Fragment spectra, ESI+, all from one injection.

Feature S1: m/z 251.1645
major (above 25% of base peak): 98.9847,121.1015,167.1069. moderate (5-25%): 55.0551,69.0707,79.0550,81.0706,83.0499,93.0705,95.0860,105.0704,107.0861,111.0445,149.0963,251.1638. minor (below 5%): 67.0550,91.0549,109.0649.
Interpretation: Main product ions: 167.1069 C10H15O2+, 149.0963 C10H13O+, 121.1015 C9H13+, 93.0705 C7H9+. C15H23O3+; most likely C15H22O3 as [M+H]+. No structure assigned. Estimated probability 0.80. Collision energy 27.5.

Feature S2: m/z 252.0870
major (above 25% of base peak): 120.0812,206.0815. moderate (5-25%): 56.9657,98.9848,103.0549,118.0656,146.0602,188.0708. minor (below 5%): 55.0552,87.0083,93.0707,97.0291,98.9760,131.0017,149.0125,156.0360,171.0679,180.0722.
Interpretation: Peaks explained: 206.0815 C11H12NO3+, 120.0812 C8H10N+. [M+H]+ of C12H13NO5, probably n-carboxyacetyl-d-phenylalanine, O=C(O)CC(=O)NC(Cc1ccccc1)C(=O)O. Class: Carboxylic acids and derivatives. Estimated probability 0.73. Collision energy 27.5.
Candidates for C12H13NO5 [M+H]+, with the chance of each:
0.73 n-carboxyacetyl-d-phenylalanine, O=C(O)CC(=O)NC(Cc1ccccc1)C(=O)O
0.27 other

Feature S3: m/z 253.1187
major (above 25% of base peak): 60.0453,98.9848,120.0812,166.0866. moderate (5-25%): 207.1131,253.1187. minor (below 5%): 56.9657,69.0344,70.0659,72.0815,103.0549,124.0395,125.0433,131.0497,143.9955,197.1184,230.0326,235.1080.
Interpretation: Ion formula C12H17N2O4+; adduct and structure open. Class: Carboxylic acids and derivatives. Estimated probability 1.00. Collision energy 27.5.

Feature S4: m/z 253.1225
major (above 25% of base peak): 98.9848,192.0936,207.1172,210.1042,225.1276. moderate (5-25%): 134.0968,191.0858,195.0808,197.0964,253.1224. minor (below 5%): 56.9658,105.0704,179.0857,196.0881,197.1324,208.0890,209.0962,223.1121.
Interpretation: Assigned ions: 225.1276 C16H17O+, 223.1121 C16H15O+, 207.1172 C16H15+, 197.0964 C14H13O+, 195.0808 C14H11O+, 191.0858 C15H11+. C17H17O2+; most likely C17H16O2 as [M+H]+. No structure assigned. Estimated probability 0.84. Collision energy 27.5.

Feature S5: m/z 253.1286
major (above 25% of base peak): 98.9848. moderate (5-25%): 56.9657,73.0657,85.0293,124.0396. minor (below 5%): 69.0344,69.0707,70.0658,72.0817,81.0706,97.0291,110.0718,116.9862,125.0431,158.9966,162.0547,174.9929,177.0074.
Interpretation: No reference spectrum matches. No formula scored well. Losses from the precursor: C6H12O6 to 73.0657. Low-mass fragments fit 124.0396 C6H6NO2+. Collision energy 27.5.

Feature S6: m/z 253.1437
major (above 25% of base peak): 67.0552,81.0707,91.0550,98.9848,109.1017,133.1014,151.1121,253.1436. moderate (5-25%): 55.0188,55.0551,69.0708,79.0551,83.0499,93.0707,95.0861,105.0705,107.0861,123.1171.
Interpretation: Peaks explained: 133.1014 C10H13+, 109.1017 C8H13+. Ion formula C14H21O4+; adduct and structure open. Estimated probability 0.99. Collision energy 27.5.

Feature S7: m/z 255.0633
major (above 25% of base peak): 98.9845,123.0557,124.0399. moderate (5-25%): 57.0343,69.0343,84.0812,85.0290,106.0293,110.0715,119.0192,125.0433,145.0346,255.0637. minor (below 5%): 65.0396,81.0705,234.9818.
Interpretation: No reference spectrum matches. No formula scored well. Low-mass fragments fit 124.0399 C6H6NO2+, 123.0557 C6H7N2O+, 110.0715 C5H8N3+. Collision energy 27.5.

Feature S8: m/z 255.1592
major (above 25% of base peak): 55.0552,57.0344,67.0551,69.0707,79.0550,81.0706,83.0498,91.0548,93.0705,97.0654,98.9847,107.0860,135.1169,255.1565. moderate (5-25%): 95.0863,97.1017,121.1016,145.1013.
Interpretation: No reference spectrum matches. No formula scored well. Low-mass fragments fit 135.1169 C10H15+, 107.0860 C8H11+, 93.0705 C7H9+. Collision energy 27.5.

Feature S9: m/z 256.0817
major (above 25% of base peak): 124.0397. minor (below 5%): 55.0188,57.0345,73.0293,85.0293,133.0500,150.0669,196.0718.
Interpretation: [M]+ of C11H14NO6, probably ribosylnicotinic acid, O=C([O-])c1ccc[n+](C2OC(CO)C(O)C2O)c1. Class: Organooxygen compounds. Estimated probability 0.83. Collision energy 27.5.
Candidates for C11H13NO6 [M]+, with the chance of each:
0.83 ribosylnicotinic acid, O=C([O-])c1ccc[n+](C2OC(CO)C(O)C2O)c1
0.17 other

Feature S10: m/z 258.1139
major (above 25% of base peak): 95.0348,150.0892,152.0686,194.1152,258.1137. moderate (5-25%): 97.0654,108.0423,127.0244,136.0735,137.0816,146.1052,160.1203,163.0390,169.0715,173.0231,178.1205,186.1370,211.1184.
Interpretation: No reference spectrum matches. No formula scored well. Low-mass fragments fit 137.0816 C5H13O4+, 97.0654 C6H9O+. Collision energy 27.5.

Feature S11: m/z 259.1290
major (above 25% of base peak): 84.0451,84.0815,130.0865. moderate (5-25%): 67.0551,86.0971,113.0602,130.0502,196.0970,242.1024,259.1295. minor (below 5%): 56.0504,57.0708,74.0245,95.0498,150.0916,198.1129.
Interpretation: Fragment formulas: 130.0865 C6H12NO2+, 84.0815 C5H10N+, 84.0451 C4H6NO+. C11H19N2O5+; most likely C11H18N2O5 as [M+H]+. No structure assigned. Class: Carboxylic acids and derivatives. Estimated probability 0.85. Collision energy 27.5.
Candidates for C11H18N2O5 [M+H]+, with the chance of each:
0.06 C=C(C)CC(NC(=O)CCC(N)C(=O)O)C(=O)O (in silico)
0.05 CC=C(C)C(NC(=O)CCC(N)C(=O)O)C(=O)O (in silico)
0.89 other

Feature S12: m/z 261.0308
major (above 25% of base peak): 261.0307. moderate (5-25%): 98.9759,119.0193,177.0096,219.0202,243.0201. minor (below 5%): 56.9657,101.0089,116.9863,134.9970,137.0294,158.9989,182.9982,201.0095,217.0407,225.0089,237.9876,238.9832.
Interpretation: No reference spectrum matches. Formula candidates: C5H14N2O6PS+, score 0.11. Losses from the precursor: H2O to 243.0201, C2H2O to 219.0202, CO2 to 217.0407, C2H4O2 to 201.0095. Collision energy 27.5.

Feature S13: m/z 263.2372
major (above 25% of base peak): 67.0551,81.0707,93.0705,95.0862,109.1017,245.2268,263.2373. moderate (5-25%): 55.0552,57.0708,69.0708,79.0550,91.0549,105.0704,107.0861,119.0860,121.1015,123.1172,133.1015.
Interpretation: Assigned ions: 245.2268 C18H29+, 109.1017 C8H13+, 95.0862 C7H11+, 93.0705 C7H9+, 81.0707 C6H9+, 67.0551 C5H7+. Ion formula C18H31O+; adduct and structure open. Class: Fatty Acyls. Estimated probability 1.00. Collision energy 27.5.

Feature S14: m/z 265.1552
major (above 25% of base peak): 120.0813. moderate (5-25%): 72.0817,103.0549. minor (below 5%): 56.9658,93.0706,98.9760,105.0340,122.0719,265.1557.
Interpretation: Main product ions: 120.0813 C8H10N+, 103.0549 C8H7+. Likely Phenylalanylvaline, CC(C)C(NC(=O)C(N)Cc1ccccc1)C(=O)O or a close isomer (C14H20N2O3, [M+H]+). Class: Carboxylic acids and derivatives. Estimated probability 0.78. Collision energy 27.5.
Candidates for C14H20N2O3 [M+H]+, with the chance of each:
0.78 Phenylalanylvaline, CC(C)C(NC(=O)C(N)Cc1ccccc1)C(=O)O
0.22 other

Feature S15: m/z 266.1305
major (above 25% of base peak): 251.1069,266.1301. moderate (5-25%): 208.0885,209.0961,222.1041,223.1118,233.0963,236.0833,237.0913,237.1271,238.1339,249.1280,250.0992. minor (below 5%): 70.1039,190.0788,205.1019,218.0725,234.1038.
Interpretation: C16H16N3O+; most likely C16H15N3O as [M+H]+. No structure assigned. Estimated probability 0.72. Collision energy 27.5.

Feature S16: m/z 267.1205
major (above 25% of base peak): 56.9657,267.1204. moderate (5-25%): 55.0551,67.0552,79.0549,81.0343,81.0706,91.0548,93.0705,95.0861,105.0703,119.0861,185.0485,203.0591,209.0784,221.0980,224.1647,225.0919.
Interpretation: Tentative composition C12H20NaO5+. The call may need more than this one scan. Estimated probability 0.77. Collision energy 27.5.

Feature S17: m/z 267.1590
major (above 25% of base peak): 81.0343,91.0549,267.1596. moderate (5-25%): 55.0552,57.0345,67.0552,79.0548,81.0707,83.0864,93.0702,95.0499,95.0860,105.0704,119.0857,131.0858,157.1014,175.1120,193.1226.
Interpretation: Fragment formulas: 193.1226 C12H17O2+, 91.0549 C7H7+, 81.0343 C5H5O+. C15H23O4+; most likely C15H22O4 as [M+H]+. No structure assigned. Estimated probability 0.75. Collision energy 27.5.
Candidates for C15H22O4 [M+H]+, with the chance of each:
0.14 O=C(CCCCCCCc1ccco1)OCC1CO1 (in silico)
0.86 other

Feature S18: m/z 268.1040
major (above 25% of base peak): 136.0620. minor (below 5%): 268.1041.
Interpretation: [M+H]+ of C10H13N5O4, probably Adenosine, Nc1ncnc2c1ncn2C1OC(CO)C(O)C1O. Estimated probability 0.84. Collision energy 27.5.
Candidates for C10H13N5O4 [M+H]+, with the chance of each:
0.84 Adenosine, Nc1ncnc2c1ncn2C1OC(CO)C(O)C1O
0.16 other

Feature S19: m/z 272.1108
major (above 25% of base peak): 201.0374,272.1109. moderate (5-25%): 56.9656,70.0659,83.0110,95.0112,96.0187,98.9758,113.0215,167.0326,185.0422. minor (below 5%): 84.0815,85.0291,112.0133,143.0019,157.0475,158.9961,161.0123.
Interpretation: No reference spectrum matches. Formula candidates: C10H19NNaO6+, score 0.09. Low-mass fragments fit 85.0291 C4H5O2+. Collision energy 27.5.

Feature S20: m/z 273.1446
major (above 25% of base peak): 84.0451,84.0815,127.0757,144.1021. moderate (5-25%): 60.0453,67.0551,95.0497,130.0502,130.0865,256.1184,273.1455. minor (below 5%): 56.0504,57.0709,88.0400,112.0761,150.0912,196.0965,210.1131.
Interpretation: Fragments: 84.0815 C5H10N+, 84.0451 C4H6NO+. C12H21N2O5+; most likely C12H20N2O5 as [M+H]+. No structure assigned. Class: Carboxylic acids and derivatives. Estimated probability 0.85. Collision energy 27.5.

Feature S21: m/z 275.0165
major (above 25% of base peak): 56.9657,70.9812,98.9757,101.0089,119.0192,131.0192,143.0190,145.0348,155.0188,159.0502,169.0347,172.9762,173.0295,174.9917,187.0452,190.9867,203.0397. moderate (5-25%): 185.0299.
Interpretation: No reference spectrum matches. No formula scored well. Collision energy 27.5.

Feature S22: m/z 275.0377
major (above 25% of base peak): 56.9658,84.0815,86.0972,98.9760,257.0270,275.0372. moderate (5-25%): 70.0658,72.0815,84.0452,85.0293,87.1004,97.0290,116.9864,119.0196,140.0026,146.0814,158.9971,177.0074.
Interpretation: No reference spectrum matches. No formula scored well. Losses from the precursor: H2O to 257.0270. Low-mass fragments fit 97.0290 C5H5O2+. Collision energy 27.5.

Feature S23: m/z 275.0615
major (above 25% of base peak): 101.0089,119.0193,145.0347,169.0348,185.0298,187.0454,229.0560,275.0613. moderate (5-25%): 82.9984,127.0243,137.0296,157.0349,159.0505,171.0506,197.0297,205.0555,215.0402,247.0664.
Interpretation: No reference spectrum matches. No formula scored well. Losses from the precursor: CO to 247.0664, CH2O2 to 229.0560, C2H4O2 to 215.0402. Collision energy 27.5.

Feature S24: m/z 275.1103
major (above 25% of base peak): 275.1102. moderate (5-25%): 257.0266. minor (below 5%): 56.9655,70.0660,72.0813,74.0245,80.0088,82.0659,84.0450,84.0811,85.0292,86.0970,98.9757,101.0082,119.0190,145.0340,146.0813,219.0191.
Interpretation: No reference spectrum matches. No formula scored well. Low-mass fragments fit 146.0813 C6H12NO3+, 84.0811 C5H10N+, 84.0450 C4H6NO+. Often a marker: 84.0811 (lysine or pipecolate immonium), 84.0450 (glutamate or glutamine fragment); isomers are possible. Collision energy 27.5.

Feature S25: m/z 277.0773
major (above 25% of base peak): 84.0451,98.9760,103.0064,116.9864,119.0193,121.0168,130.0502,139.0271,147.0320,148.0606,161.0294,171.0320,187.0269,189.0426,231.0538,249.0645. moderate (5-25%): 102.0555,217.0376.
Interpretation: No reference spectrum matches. No formula scored well. Low-mass fragments fit 148.0606 C5H10NO4+. Collision energy 27.5.

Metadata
Source given for the study: Juncus setchuensis
Mass spectrometer: Q Exactive
Data set: Reference metabolome of Juncus setchuensis, several tissues, redundant spectra removed
